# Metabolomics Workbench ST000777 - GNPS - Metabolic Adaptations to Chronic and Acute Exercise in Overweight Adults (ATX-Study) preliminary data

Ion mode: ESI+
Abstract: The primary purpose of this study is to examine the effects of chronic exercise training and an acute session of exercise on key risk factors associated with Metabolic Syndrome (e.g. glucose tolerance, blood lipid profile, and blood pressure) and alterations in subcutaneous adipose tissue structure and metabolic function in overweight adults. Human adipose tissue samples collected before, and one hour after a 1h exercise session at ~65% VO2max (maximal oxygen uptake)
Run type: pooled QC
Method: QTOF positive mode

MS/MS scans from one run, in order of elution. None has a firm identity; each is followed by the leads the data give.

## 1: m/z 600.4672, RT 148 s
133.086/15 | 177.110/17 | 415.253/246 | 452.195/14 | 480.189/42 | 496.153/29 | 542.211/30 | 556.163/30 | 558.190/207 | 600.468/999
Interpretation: Tentatively Polidocanol, CCCCCCCCCCCCOCCOCCOCCOCCOCCOCCOCCOCCOCCO or a related isomer (C30H62O10, [M+NH4]+).

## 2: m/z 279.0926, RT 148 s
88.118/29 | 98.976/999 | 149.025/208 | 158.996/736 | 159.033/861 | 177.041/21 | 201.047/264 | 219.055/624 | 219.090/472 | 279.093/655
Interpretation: Likely metal adduct ion. (p = 0.62)

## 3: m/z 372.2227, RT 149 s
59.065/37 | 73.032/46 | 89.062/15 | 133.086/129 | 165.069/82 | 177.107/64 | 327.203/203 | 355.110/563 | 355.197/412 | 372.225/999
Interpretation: Likely formula C15H30O9 ([M+NH4]+, ion C15H34NO9+). (p = 0.88).
Ranked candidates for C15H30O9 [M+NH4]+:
O=COCCOCCOCCOCCOCCOCCOCCO (in silico), p=0.22
none of these, p=0.78
Fragment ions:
372.225 C15H34NO9+ precursor
355.197 C15H31O9+ loss of NH3
327.203 C14H31O8+ loss of CH3NO
165.069 C13H9+
133.086 C6H13O3+

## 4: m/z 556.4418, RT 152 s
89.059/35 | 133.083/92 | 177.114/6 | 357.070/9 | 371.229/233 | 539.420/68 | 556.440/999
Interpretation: Tentatively Octaethylene glycol monododecyl ether, CCCCCCCCCCCCOCCOCCOCCOCCOCCOCCOCCOCCO or a related isomer (C28H58O9, [M+NH4]+). Class: Organooxygen compounds. (p = 0.51).
Ranked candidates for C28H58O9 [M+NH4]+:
Octaethylene glycol monododecyl ether, CCCCCCCCCCCCOCCOCCOCCOCCOCCOCCOCCOCCO, p=0.41
none of these, p=0.59
Fragment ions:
556.440 C28H62NO9+ precursor
539.420 C28H59O9+ loss of NH3
371.229 C16H35O9+

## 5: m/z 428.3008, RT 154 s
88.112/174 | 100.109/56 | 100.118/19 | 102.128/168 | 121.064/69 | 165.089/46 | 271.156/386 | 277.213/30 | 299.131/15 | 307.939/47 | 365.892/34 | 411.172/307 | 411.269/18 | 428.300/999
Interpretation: Fragments with one fitting formula: 102.128 C6H16N+, 88.112 C5H14N+. No confident formula. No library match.

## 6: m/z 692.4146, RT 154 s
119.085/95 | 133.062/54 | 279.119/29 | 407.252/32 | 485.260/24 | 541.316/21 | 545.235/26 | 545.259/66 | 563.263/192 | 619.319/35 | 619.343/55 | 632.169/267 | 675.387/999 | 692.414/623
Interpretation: Mass differences fit NH3 to 675.387. Fragments with one fitting formula: 119.085 C9H11+. No confident formula. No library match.

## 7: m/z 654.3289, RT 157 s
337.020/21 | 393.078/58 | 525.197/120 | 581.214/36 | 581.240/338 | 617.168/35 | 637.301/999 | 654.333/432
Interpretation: Ion formula probably C33H54NO8P2+. This scan alone may not settle the call.

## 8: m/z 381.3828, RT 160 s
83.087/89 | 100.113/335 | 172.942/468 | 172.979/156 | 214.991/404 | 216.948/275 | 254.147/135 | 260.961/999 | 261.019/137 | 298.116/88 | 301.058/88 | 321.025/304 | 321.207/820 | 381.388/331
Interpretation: Fragments with one fitting formula: 100.113 C6H14N+. No confident formula. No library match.

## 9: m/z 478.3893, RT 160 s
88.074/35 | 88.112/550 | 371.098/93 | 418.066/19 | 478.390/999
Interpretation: Ion formula probably C29H52NO4+. Class: Steroids and steroid derivatives. (p = 0.72).
Fragment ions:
478.390 C29H52NO4+ precursor
88.112 C5H14N+

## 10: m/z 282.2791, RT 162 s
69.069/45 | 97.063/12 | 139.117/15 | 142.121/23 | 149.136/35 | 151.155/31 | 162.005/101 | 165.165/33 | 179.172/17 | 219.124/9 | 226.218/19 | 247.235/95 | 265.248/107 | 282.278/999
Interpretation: Ion formula probably C18H36NO+.

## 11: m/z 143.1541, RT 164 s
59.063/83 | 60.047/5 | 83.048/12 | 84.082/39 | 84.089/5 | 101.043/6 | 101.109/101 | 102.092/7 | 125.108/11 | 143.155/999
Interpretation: Ion formula probably C8H19N2+. This spectrum alone may not be enough to confirm it.

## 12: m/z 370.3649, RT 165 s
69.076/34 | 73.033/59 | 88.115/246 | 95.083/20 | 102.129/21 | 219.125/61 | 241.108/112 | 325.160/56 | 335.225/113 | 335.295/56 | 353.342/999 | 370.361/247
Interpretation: Ranked ion formulas (unconfirmed): C23H48NO2+ (30% of fragment height). Top candidate: [M+H]+ of C23H47NO2. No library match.

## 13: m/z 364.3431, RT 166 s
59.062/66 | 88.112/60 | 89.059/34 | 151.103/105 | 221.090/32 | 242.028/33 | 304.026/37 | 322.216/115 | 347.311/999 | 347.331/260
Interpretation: Fragments with one fitting formula: 88.112 C5H14N+, 59.062 C2H7N2+. No confident formula. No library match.

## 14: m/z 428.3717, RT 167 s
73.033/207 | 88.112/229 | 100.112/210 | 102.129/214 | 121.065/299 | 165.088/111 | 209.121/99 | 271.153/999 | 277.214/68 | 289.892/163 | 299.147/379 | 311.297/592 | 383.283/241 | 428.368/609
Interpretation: Ion formula probably C25H50NO4+.

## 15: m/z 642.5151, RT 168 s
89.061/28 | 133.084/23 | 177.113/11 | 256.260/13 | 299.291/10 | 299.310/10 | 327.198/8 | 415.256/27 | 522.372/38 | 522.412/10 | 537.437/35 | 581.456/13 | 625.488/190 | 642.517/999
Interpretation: Tentatively CCCCCCCCCCCCCCCOCCOCCOCCOCCOCCOCCOCCOCCOCCO or a related isomer (C33H68O10, [M+NH4]+). Class: Organooxygen compounds. This scan alone may not settle the call. (p = 0.55).
Ranked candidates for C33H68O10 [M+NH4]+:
CCCCCCCCCCCCCCCOCCOCCOCCOCCOCCOCCOCCOCCOCCO, p=0.55
none of these, p=0.45
Fragment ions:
642.517 C33H72NO10+ precursor
625.488 C33H69O10+ loss of NH3
537.437 C29H61O8+
415.256 C18H39O10+
177.113 C8H17O4+
89.061 C4H9O2+
